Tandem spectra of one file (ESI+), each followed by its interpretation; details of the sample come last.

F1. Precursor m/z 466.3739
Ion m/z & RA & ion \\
117.0553 & 999 & C5H9O3+ \\
89.0604 & 431 &  \\
267.1450 & 383 & C11H23O7+ loss of C13H29N \\
59.0614 & 299 &  \\
91.9293 & 240 &  \\
59.0499 & 199 & C3H7O+ \\
133.0864 & 190 &  \\
73.0291 & 165 & C3H5O2+ \\
425.2155 & 92 &  \\
421.3535 & 85 & C23H49O6+ loss of CH3NO \\
71.0863 & 85 & C5H11+ \\
466.3756 & 77 & precursor \\
95.0863 & 45 & C7H11+ \\
82.9459 & 44 &  \\
170.9618 & 43 &  \\
233.8700 & 40 &  \\
69.0708 & 40 &  \\
115.1289 & 38 &  \\
62.0115 & 35 &  \\
ID: [M+NH4]+ of C24H48O7; a weak lead is CCCCCCCCCCCCCOCCOCCOCCOCCOCC(=O)OC or something close to it. Likely class: Carboxylic acids and derivatives. Elutes at 283 s.
Ranked candidates for C24H48O7 [M+NH4]+: CCCCCCCCCCCCCOCCOCCOCCOCCOCC(=O)OC (0.56); CCCCCCCCCCCCCOCCOCCOCCOCCOCCC(=O)O (0.18); something else (0.26)

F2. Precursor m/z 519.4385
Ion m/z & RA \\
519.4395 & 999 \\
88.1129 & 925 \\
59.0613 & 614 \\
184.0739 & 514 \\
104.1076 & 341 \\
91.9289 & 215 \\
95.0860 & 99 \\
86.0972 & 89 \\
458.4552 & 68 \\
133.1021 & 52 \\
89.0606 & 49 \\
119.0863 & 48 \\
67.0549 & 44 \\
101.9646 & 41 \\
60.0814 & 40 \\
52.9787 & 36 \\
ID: Small ions: 133.1021 C10H13+, 119.0863 C9H11+, 104.1076 C5H14NO+, 95.0860 C7H11+, 89.0606 C4H9O2+, 88.1129 C5H14N+, 86.0972 C5H12N+, 59.0613 C2H7N2+. Commonly read as 104.1076 (choline), though other structures fit. Elutes at 284 s.

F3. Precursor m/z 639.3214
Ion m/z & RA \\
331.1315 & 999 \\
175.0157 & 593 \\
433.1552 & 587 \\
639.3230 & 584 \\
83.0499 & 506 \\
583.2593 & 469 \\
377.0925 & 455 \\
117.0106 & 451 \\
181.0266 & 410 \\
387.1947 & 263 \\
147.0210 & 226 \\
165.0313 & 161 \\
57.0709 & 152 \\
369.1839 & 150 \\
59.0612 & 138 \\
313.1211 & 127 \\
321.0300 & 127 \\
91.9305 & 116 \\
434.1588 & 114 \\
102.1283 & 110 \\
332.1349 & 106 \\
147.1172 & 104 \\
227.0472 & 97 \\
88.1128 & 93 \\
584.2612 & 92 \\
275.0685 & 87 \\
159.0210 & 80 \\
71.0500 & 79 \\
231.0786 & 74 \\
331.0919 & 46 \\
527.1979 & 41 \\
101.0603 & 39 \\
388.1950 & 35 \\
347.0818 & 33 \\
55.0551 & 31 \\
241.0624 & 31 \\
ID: Losses from the precursor: C4H8 to 583.2593. Small ions: 147.1172 C11H15+, 102.1283 C6H16N+, 88.1128 C5H14N+, 71.0500 C4H7O+, 59.0612 C2H7N2+, 57.0709 C4H9+. Elutes at 286 s.

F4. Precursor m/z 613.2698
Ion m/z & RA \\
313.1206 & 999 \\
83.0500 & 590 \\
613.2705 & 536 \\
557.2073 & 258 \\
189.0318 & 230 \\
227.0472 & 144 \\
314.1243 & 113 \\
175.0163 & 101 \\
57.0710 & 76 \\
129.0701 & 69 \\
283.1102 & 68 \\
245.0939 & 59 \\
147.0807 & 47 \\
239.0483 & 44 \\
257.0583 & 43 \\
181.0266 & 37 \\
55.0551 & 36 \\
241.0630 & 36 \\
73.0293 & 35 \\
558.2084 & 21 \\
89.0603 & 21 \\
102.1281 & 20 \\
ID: Losses from the precursor: C4H8 to 557.2073. Small ions: 129.0701 C10H9+, 57.0710 C4H9+. Elutes at 291 s.

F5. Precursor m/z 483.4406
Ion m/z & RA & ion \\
104.1075 & 999 &  \\
71.0864 & 794 & C5H11+ \\
57.0708 & 697 & C4H9+ \\
59.0614 & 463 &  \\
85.1020 & 417 & C6H13+ \\
89.0604 & 412 &  \\
129.0552 & 392 & C6H9O3+ \\
111.0445 & 339 & C6H7O2+ \\
101.0602 & 312 & C5H9O2+ \\
147.0656 & 265 & C6H11O4+ \\
184.0742 & 262 &  \\
147.0807 & 200 & C10H11O+ \\
88.1127 & 190 &  \\
133.0862 & 100 &  \\
86.0969 & 84 &  \\
297.2431 & 83 & C18H33O3+ loss of C12H26O \\
91.9297 & 82 &  \\
283.1747 & 80 &  \\
60.0816 & 80 &  \\
105.1110 & 76 &  \\
124.9998 & 74 &  \\
99.1175 & 68 & C7H15+ \\
113.1328 & 64 & C8H17+ \\
467.2175 & 62 &  \\
67.0548 & 53 & C5H7+ \\
195.0943 & 51 &  \\
425.1414 & 51 &  \\
465.3810 & 50 &  \\
102.9098 & 48 &  \\
55.0551 & 48 & C4H7+ \\
101.9628 & 47 &  \\
73.0601 & 44 &  \\
ID: Tentative composition C30H59O4+. Likely class: Fatty Acyls. A better scan would help confirm this. Elutes at 283 s.

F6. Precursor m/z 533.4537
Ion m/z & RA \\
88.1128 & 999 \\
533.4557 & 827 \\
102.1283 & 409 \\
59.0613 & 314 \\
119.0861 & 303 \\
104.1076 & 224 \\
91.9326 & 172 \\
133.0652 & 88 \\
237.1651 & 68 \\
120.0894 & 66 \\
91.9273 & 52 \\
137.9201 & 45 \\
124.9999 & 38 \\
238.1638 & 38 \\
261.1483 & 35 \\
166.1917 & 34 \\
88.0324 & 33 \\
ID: Ion formula C32H62NaO4+; adduct and structure open. Another ion of the same compound would help confirm this. Much of the strong signal is not assigned to this ion. Elutes at 284 s.

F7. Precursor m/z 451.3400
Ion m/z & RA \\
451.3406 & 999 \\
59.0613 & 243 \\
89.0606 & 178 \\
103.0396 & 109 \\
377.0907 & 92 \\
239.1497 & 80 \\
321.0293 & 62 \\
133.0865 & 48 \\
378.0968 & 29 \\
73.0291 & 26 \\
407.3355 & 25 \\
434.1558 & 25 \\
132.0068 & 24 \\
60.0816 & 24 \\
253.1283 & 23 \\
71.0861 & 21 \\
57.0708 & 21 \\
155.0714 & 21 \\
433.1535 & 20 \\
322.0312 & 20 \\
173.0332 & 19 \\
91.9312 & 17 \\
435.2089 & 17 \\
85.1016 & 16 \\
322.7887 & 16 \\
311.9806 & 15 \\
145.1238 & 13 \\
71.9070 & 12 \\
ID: Small ions: 145.1238 C8H17O2+, 103.0396 C4H7O3+, 89.0606 C4H9O2+, 85.1016 C6H13+, 73.0291 C3H5O2+, 71.0861 C5H11+, 60.0816 C3H10N+, 59.0613 C2H7N2+, 57.0708 C4H9+. Commonly read as 89.0606 (polyethylene glycol unit), though other structures fit. Elutes at 287 s.

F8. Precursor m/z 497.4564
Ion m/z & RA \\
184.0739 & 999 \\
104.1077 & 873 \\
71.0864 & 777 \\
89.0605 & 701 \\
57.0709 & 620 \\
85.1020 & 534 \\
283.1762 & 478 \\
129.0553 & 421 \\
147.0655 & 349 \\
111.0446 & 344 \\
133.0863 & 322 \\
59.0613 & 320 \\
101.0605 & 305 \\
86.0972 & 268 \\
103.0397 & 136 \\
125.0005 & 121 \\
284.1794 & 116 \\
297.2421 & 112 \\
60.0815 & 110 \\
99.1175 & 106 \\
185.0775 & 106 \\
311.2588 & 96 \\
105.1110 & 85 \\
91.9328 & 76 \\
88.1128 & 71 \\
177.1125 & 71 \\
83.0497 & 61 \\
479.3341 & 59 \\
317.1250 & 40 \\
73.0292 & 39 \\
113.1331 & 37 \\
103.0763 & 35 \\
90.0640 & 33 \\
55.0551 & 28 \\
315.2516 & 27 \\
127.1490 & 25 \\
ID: Small ions: 104.1077 C5H14NO+, 103.0397 C4H7O3+, 99.1175 C7H15+, 89.0605 C4H9O2+, 88.1128 C5H14N+, 86.0972 C5H12N+, 85.1020 C6H13+, 71.0864 C5H11+, 60.0815 C3H10N+, 59.0613 C2H7N2+, 57.0709 C4H9+. Commonly read as 104.1077 (choline), 89.0605 (polyethylene glycol unit), though other structures fit. Elutes at 290 s.

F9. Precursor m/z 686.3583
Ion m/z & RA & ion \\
669.3329 & 999 & C34H55O9P2+ loss of NH3 \\
181.0265 & 805 & C5H10O5P+ \\
83.0500 & 595 & C5H7O+ \\
369.1835 & 569 & C19H30O5P+ \\
313.1207 & 483 & C15H22O5P+ \\
613.2705 & 441 & C30H47O9P2+ loss of C4H11N \\
670.3359 & 301 &  \\
189.0317 & 265 & C7H10O4P+ \\
557.2081 & 254 & C26H39O9P2+ loss of C8H19N \\
227.0472 & 197 & C10H12O4P+ \\
283.1100 & 128 & C14H20O4P+ \\
614.2739 & 118 &  \\
147.1171 & 89 & C11H15+ \\
245.0941 & 87 & C11H18O4P+ \\
370.1862 & 83 &  \\
175.0158 & 80 & C6H8O4P+ \\
57.0708 & 77 & C4H9+ \\
314.1237 & 58 &  \\
241.0627 & 55 & C11H14O4P+ \\
558.2104 & 51 &  \\
257.0583 & 42 & C11H14O5P+ \\
55.0552 & 35 &  \\
129.0705 & 33 &  \\
147.0811 & 31 &  \\
501.1439 & 28 &  \\
239.0481 & 26 &  \\
182.0302 & 25 &  \\
91.9295 & 21 &  \\
ID: C34H58NO9P2+; most likely C34H54O9P2 as [M+NH4]+. No structure assigned. Elutes at 291 s.

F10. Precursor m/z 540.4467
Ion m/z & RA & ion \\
89.0605 & 999 &  \\
327.2019 & 666 & C14H31O8+ \\
133.0864 & 460 &  \\
103.0396 & 428 & C4H7O3+ \\
59.0613 & 228 &  \\
159.0807 & 170 & C11H11O+ \\
315.1282 & 165 &  \\
177.1125 & 143 &  \\
73.0292 & 105 & C3H5O2+ \\
88.1128 & 104 &  \\
540.4421 & 96 &  \\
107.0496 & 95 & C7H7O+ \\
328.2052 & 73 &  \\
71.0862 & 71 & C5H11+ \\
175.0157 & 67 &  \\
131.0858 & 37 &  \\
91.9294 & 34 &  \\
147.0806 & 32 &  \\
160.0843 & 31 &  \\
90.0638 & 28 &  \\
57.0707 & 26 &  \\
85.1019 & 25 &  \\
327.1629 & 23 &  \\
231.0784 & 23 &  \\
108.0533 & 22 &  \\
283.1756 & 21 &  \\
ID: [M+NH4]+ of C28H58O8; a weak lead is CCCCCCCCCCCCCCOCCOCCOCCOCCOCCOCCOCCO or something close to it. Likely class: Organooxygen compounds. Elutes at 282 s.
Ranked candidates for C28H58O8 [M+NH4]+: CCCCCCCCCCCCCCOCCOCCOCCOCCOCCOCCOCCO (0.56); something else (0.44)

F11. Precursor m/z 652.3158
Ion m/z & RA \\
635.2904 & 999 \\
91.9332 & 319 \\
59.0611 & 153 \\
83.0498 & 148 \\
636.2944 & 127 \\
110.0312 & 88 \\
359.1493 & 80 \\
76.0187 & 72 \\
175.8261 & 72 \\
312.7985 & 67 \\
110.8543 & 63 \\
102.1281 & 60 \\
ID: Losses from the precursor: NH3 to 635.2904. Small ions: 102.1281 C6H16N+, 59.0611 C2H7N2+. Elutes at 283 s.

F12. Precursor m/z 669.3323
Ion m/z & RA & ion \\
181.0264 & 999 & C5H10O5P+ \\
83.0499 & 673 & C5H7O+ \\
669.3329 & 672 & precursor \\
369.1833 & 545 & C19H30O5P+ \\
313.1205 & 495 & C15H22O5P+ \\
613.2704 & 430 & C30H47O9P2+ loss of C4H8 \\
189.0316 & 326 & C7H10O4P+ \\
557.2077 & 199 & C26H39O9P2+ loss of C8H16 \\
227.0473 & 175 & C10H12O4P+ \\
57.0708 & 127 & C4H9+ \\
283.1100 & 110 & C14H20O4P+ \\
147.1172 & 91 & C11H15+ \\
614.2767 & 86 &  \\
175.0156 & 82 & C6H8O4P+ \\
370.1870 & 78 &  \\
245.0943 & 78 & C11H18O4P+ \\
241.0629 & 77 & C11H14O4P+ \\
129.0703 & 66 & C10H9+ \\
257.0581 & 61 & C11H14O5P+ \\
59.0611 & 54 &  \\
314.1247 & 47 &  \\
239.0472 & 46 &  \\
55.0550 & 45 & C4H7+ \\
147.0809 & 40 &  \\
91.9309 & 34 &  \\
501.1416 & 20 &  \\
ID: C34H55O9P2+; most likely C34H54O9P2 as [M+H]+. No structure assigned. Elutes at 288 s.
Ranked candidates for C34H54O9P2 [M+H]+: COP(=O)(OCC1(CO)COP(=O)(Oc2ccc(C(C)(C)C)cc2C(C)(C)C)OC1)Oc1ccc(C(C)(C)C)cc1C(C)(C)C (in silico) (0.19); something else (0.81)

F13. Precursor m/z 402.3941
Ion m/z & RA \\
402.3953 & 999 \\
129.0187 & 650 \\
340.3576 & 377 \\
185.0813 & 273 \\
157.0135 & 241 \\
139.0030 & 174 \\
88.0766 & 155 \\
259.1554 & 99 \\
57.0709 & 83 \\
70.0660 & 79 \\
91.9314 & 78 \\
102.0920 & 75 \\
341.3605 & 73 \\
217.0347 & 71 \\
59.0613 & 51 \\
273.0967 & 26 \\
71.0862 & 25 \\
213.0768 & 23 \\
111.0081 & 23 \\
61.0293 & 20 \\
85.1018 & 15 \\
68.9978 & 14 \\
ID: Small ions: 88.0766 C4H10NO+, 70.0660 C4H8N+, 59.0613 C2H7N2+, 57.0709 C4H9+. Elutes at 285 s.

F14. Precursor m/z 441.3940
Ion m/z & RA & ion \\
59.0613 & 999 &  \\
71.0863 & 244 & C5H11+ \\
88.1129 & 193 &  \\
129.0551 & 191 & C6H9O3+ \\
57.0708 & 175 & C4H9+ \\
111.0448 & 172 & C6H7O2+ \\
101.0604 & 162 & C5H9O2+ \\
85.1020 & 151 & C6H13+ \\
147.0653 & 127 & C6H11O4+ \\
102.1283 & 48 &  \\
311.2599 & 30 &  \\
83.0500 & 28 &  \\
320.6785 & 26 &  \\
373.7300 & 25 &  \\
89.0606 & 24 &  \\
126.8801 & 23 &  \\
87.0443 & 20 &  \\
ID: C27H53O4+; most likely C27H52O4 as [M+H]+. No structure assigned. Likely class: Fatty Acyls. Elutes at 286 s.
Ranked candidates for C27H52O4 [M+H]+: CCCCCCCCCCCCCOC(=O)CCCCC(=O)OCCCCCCCC (in silico) (0.14); something else (0.86)

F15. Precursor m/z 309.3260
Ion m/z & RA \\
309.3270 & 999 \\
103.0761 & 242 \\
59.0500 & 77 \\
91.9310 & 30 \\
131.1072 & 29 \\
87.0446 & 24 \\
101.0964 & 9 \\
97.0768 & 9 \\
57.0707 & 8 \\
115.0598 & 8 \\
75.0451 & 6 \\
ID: Small ions: 87.0446 C4H7O2+, 59.0500 C3H7O+. Elutes at 283 s.

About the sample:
Sample origin: Homo sapiens
MS platform: Q-Exactive
Preparation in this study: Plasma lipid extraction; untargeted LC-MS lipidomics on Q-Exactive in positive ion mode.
Method: positive mode LC-MS, Q-Exactive
Material: plasma
Clinical group: early-stage lung cancer
Title: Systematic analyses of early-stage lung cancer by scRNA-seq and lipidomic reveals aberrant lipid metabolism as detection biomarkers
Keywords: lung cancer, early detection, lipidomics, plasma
